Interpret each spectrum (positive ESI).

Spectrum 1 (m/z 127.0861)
51.0200 : 11
54.0332 : 100 [C3H4N+]
55.9332 : 7
57.9361 : 4
59.9303 : 26
Assignment: C6H11N2O+; most likely C6H10N2O as [M+H]+. No structure assigned. (p = 0.85). tR 34 s.

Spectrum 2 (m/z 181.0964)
51.0217 : 12 [C4H3+]
53.0366 : 9
53.9393 : 13
54.0310 : 17
55.0395 : 12
56.0470 : 26
57.0303 : 13
69.9314 : 8
70.0646 : 100 [C4H8N+]
71.0511 : 3
71.0691 : 18
76.0274 : 8
77.0379 : 11 [C6H5+]
97.0383 : 4 [C4H5N2O+]
116.0461 : 3
131.0559 : 7
153.0561 : 6
Assignment: Ion formula probably C9H13N2O2+. (p = 0.84). tR 36 s.

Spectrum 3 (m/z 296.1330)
55.0163 : 46
57.0327 : 15 [C3H5O+]
58.0639 : 15 [C3H8N+]
67.0270 : 18
69.0430 : 22 [C3H5N2+]
80.0335 : 21 [CH6NO3+]
81.9587 : 15
82.0341 : 15
93.0316 : 88
93.0473 : 29
119.0337 : 18
120.0421 : 100
121.0508 : 43 [C5H5N4+]
122.0565 : 97
135.0643 : 23 [C5H11O4+ (piece *C1OC(CO)C(O)C1O)]
148.0588 : 37
162.0762 : 22
164.0903 : 43 [C6H14NO4+]
Assignment: [M+H]+ of C12H17N5O4, probably N6,N6-Dimethyladenosine, CN(C)c1ncnc2c1ncn2C1OC(CO)C(O)C1O. (p = 0.73). tR 46 s.
Chance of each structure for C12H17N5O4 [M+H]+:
- 73% N6,N6-Dimethyladenosine, CN(C)c1ncnc2c1ncn2C1OC(CO)C(O)C1O
- 27% not listed

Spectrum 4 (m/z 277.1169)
51.0216 : 14 [C4H3+]
55.0170 : 9 [C3H3O+]
56.0492 : 6 [C3H6N+]
58.0636 : 17 [C3H8N+]
59.0595 : 10 [C2H7N2+]
65.0379 : 13 [C5H5+]
68.0485 : 62 [C4H6N+]
77.0388 : 100 [C6H5+]
79.0256 : 6
79.0536 : 16 [C6H7+]
80.0518 : 8
86.0590 : 19 [C4H8NO+]
87.0634 : 8
91.0533 : 59 [C7H7+]
92.0545 : 11
107.0478 : 95 [C7H7O+]
114.0596 : 7
134.0535 : 8
Assignment: [M+H]+ of C14H16N2O4; a weak lead is cyclo(3-Hydroxy-Pro-Tyr), O=C1NC(Cc2ccc(O)cc2)C(=O)N2CC(O)CC12 or something close to it. Class: Carboxylic acids and derivatives. (p = 0.62). tR 48 s.
Chance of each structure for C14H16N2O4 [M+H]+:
- 62% cyclo(3-Hydroxy-Pro-Tyr), O=C1NC(Cc2ccc(O)cc2)C(=O)N2CC(O)CC12
- 38% not listed

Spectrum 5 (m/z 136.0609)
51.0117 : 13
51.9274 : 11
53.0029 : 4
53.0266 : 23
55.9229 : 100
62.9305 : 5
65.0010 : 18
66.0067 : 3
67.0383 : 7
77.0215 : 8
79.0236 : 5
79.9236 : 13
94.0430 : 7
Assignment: Ion formula C5H6N5+; adduct and structure open. This scan alone may not settle the call. Much of the strong signal is not assigned to this ion. tR 53 s.

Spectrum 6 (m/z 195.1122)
53.0397 : 34 [C4H5+]
55.0164 : 8 [C3H3O+]
55.0548 : 17 [C4H7+]
55.9333 : 17
56.0492 : 16 [C3H6N+]
67.0524 : 8 [C5H7+]
68.0482 : 45 [C4H6N+]
70.0643 : 100 [C4H8N+]
71.0676 : 7
80.0467 : 17
81.0547 : 7
82.0625 : 6
86.0411 : 9
98.0632 : 7
Assignment: Likely O=C1C2CCCN2C(=O)C2CCCN12 or a close isomer (C10H14N2O2, [M+H]+). (p = 0.70). tR 55 s.
Chance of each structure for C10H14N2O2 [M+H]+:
- 70% O=C1C2CCCN2C(=O)C2CCCN12
- 5% C=CCC1NC(=O)C2CCCN2C1=O
- 25% not listed

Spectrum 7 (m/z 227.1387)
54.0337 : 8 [C3H4N+]
55.0401 : 10
58.0649 : 20 [C3H8N+]
59.0666 : 17
65.0374 : 13 [C5H5+]
68.0492 : 100 [C4H6N+]
70.0283 : 7 [C3H4NO+]
70.0645 : 8 [C4H8N+]
73.0068 : 9
77.0407 : 17
80.0484 : 8 [C5H6N+]
86.0598 : 8 [C4H8NO+]
91.0384 : 9 [C3H7O3+]
104.0539 : 6
105.0387 : 12
106.0519 : 12
141.0547 : 9 [C7H9O3+]
161.0789 : 10
Assignment: C11H19N2O3+; most likely C11H18N2O3 as [M+H]+. No structure assigned. (p = 0.82). tR 59 s.

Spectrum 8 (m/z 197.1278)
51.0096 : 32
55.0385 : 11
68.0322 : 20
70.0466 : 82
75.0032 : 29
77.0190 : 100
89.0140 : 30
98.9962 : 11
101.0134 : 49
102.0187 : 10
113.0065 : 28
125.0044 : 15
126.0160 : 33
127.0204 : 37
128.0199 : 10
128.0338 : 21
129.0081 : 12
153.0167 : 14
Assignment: Ion formula probably C10H17N2O2+. This scan alone may not settle the call. Much of the strong signal is not assigned to this ion. tR 65 s.

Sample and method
Organism: Antarctic bacteria
Instrument: Agilent QTOF
Run details: medium: IMA
Title: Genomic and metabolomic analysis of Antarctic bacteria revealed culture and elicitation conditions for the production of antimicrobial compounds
Keywords: Metabolome, Antarctic, Bacteria
